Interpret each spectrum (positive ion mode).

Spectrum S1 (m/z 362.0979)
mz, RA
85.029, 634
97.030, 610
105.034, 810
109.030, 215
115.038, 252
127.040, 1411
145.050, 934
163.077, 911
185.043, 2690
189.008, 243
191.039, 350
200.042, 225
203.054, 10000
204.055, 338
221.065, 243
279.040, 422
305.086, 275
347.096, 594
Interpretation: Small ions: 85.029 C4H5O2+. Tentative formulas, best first: C16H16N3O7+, score 0.32. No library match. RT = 0.3 min

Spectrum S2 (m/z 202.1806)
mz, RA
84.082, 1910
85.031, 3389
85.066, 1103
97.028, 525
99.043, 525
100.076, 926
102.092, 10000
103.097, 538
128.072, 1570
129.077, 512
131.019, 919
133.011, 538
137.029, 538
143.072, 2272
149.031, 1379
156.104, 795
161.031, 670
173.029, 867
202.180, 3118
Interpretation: Peaks explained: 102.092 C5H12NO+, 85.066 C5H9O+, 84.082 C5H10N+. [M+H]+ of C11H23NO2; a weak lead is 4-Hydroxy-1-(2-hydroxyethyl)-2,2,6,6-tetramethylpiperidine, CC1(C)CC(O)CC(C)(C)N1CCO or something close to it. RT = 0.3 min.
Candidates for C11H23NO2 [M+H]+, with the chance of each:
- 4-Hydroxy-1-(2-hydroxyethyl)-2,2,6,6-tetramethylpiperidine, CC1(C)CC(O)CC(C)(C)N1CCO, p=0.44
- something else, p=0.56

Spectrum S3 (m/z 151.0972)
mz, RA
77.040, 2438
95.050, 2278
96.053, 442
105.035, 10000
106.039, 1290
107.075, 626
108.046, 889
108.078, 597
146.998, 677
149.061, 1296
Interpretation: Composition C6H15O4+; not identified further. Much of the strong signal is not assigned to this ion. RT = 0.4 min

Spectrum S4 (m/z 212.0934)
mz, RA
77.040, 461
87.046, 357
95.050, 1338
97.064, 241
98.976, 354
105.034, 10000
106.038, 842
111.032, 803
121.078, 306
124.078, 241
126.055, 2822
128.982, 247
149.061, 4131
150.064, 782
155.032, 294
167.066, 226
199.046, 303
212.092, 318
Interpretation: Composition C10H14NO4+; not identified further. This scan alone may not settle the call. RT = 0.4 min

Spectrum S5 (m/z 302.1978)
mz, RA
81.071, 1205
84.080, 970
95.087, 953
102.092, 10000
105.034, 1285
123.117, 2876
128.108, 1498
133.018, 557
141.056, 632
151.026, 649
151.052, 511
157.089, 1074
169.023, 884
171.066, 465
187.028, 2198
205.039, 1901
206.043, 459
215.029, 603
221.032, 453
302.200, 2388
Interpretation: Main product ions: 123.117 C9H15+, 102.092 C5H12NO+. C15H28NO5+; most likely C15H27NO5 as [M+H]+. No structure assigned. RT = 0.8 min

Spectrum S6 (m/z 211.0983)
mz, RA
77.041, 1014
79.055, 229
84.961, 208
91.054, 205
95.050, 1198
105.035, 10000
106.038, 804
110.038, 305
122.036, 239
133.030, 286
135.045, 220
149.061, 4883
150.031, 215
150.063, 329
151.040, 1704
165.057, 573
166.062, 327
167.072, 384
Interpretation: Peaks explained: 165.057 C9H9O3+, 151.040 C8H7O3+, 149.061 C9H9O2+, 105.035 C7H5O+, 95.050 C6H7O+. Likely 2-(2-Hydroxyethoxy)ethyl benzoate, O=C(OCCOCCO)c1ccccc1 (C11H14O4, [M+H]+). Likely class: Benzene and substituted derivatives. RT = 0.9 min.
Candidates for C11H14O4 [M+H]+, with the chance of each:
- 2-(2-Hydroxyethoxy)ethyl benzoate, O=C(OCCOCCO)c1ccccc1, p=0.73
- something else, p=0.27

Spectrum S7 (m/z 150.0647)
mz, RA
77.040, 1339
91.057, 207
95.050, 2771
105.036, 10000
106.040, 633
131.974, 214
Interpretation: Fragment formulas: 95.050 C6H7O+, 77.040 C6H5+. C7H8N3O+; most likely C7H7N3O as [M+H]+. No structure assigned. Much of the strong signal is not assigned to this ion. RT = 0.9 min

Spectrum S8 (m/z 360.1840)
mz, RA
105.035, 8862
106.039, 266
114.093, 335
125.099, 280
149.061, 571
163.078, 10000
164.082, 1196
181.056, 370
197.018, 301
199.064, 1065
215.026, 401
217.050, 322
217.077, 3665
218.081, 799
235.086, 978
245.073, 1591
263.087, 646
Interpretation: Fragments: 163.078 C10H11O2+, 149.061 C9H9O2+, 105.035 C7H5O+. Best ion formula, uncertain: C20H26NO5+. Likely class: Benzene and substituted derivatives. RT = 1.1 min

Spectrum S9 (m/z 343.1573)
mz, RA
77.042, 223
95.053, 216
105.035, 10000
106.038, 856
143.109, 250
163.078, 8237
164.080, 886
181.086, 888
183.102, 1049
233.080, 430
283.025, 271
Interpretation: Fragments: 163.078 C10H11O2+, 105.035 C7H5O+. Tentatively Di(propylene glycol) dibenzoate, CC(COCC(C)OC(=O)c1ccccc1)OC(=O)c1ccccc1 (C20H22O5, [M+H]+). Likely class: Benzene and substituted derivatives. RT = 1.1 min.
Candidates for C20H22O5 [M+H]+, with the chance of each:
- Di(propylene glycol) dibenzoate, CC(COCC(C)OC(=O)c1ccccc1)OC(=O)c1ccccc1, p=0.59
- 2-(2-benzoyloxypropoxy)propyl benzoate, CC(COC(=O)c1ccccc1)OCC(C)OC(=O)c1ccccc1, p=0.11
- 3-(3-benzoyloxypropoxy)propyl benzoate, O=C(OCCCOCCCOC(=O)c1ccccc1)c1ccccc1, p=0.10
- 2-(1-benzoyloxypropan-2-yloxy)propyl benzoate, CC(COC(=O)c1ccccc1)OC(C)COC(=O)c1ccccc1, p=0.09
- something else, p=0.11

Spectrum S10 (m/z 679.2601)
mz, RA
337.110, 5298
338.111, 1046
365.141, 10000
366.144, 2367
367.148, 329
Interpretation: Tentative formulas, best first: C33H43O15+, score 0.45. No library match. RT = 1.3 min

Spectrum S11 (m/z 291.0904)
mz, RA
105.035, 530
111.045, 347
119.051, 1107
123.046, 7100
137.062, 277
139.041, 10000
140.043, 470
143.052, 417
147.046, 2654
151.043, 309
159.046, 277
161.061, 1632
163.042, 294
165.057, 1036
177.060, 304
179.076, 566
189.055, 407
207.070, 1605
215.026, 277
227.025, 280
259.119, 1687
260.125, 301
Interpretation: Main product ions: 165.057 C9H9O3+, 161.061 C10H9O2+, 147.046 C9H7O2+, 139.041 C7H7O3+, 123.046 C7H7O2+, 119.051 C8H7O+. Likely epicatechin, Oc1cc(O)c2c(c1)OC(c1ccc(O)c(O)c1)C(O)C2 (C15H14O6, [M+H]+). Likely class: Flavonoids. RT = 1.5 min.
Candidates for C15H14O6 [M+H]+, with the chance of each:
- epicatechin, Oc1cc(O)c2c(c1)OC(c1ccc(O)c(O)c1)C(O)C2, p=0.82
- something else, p=0.18

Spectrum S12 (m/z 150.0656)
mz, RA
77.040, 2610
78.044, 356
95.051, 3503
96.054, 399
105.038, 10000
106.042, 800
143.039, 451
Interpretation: Best ion formula, uncertain: C7H8N3O+. This scan alone may not settle the call. Much of the strong signal is not assigned to this ion. RT = 1.6 min

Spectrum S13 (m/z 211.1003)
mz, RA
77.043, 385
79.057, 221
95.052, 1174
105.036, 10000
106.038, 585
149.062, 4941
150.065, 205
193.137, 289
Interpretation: Tentative formulas, best first: C8H19O4S+, score 0.23. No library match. RT = 1.8 min

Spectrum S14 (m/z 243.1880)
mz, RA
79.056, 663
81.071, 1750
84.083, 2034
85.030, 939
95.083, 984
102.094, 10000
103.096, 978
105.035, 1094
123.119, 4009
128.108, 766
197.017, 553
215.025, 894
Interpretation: Small ions: 123.119 C9H15+, 81.071 C6H9+, 79.056 C6H7+. No confident formula. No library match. RT = 1.9 min

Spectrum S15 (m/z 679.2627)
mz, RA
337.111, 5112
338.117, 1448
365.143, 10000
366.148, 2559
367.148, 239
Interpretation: Tentative formulas, best first: C33H43O15+, score 0.25. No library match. RT = 1.9 min

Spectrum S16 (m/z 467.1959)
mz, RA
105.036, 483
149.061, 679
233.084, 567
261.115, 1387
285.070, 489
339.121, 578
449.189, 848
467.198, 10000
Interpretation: Precursor loses H2O to 449.189. Best ion formula, uncertain: C20H32N2NaO9+. This ion alone may not settle the call. RT = 1.9 min

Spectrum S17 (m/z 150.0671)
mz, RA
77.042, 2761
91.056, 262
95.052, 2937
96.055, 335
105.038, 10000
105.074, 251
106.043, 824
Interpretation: C7H8N3O+; most likely C7H7N3O as [M+H]+. No structure assigned. Much of the strong signal is not assigned to this ion. RT = 2.4 min

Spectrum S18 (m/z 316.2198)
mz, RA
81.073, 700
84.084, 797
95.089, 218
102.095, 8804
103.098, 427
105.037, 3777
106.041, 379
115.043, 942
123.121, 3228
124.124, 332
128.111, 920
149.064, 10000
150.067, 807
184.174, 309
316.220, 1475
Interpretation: Best ion formula, uncertain: C15H30N3O4+. This spectrum alone may not be enough to confirm it. Much of the strong signal is not assigned to this ion. RT = 2.4 min

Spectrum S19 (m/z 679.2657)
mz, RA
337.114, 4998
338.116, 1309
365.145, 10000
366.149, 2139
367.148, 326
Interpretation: Tentative formulas, best first: C33H43O15+, score 0.17. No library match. RT = 2.4 min

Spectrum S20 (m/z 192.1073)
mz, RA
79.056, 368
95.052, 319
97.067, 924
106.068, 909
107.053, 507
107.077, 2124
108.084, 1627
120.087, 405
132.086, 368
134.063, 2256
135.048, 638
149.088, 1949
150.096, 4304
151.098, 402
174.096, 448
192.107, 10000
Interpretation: Precursor loses H2O to 174.096, C2H2O to 150.096. No confident formula. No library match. RT = 2.5 min

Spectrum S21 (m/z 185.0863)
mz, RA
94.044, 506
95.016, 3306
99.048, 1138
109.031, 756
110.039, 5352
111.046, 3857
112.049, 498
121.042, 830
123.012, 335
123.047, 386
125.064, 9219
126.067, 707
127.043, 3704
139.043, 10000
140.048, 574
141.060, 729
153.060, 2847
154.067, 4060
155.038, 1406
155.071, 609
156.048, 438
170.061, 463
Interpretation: Precursor loses CH4O to 153.060. No confident formula. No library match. RT = 2.5 min

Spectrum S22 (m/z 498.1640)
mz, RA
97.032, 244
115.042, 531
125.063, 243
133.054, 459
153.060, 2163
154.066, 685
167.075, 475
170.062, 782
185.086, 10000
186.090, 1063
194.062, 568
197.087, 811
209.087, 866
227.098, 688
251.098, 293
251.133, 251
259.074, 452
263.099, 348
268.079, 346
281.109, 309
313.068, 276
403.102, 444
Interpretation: Tentative formulas, best first: C22H28NO12+, score 0.21. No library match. RT = 2.5 min

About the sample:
Species: Homo sapiens
Instrument: maXis
Preparation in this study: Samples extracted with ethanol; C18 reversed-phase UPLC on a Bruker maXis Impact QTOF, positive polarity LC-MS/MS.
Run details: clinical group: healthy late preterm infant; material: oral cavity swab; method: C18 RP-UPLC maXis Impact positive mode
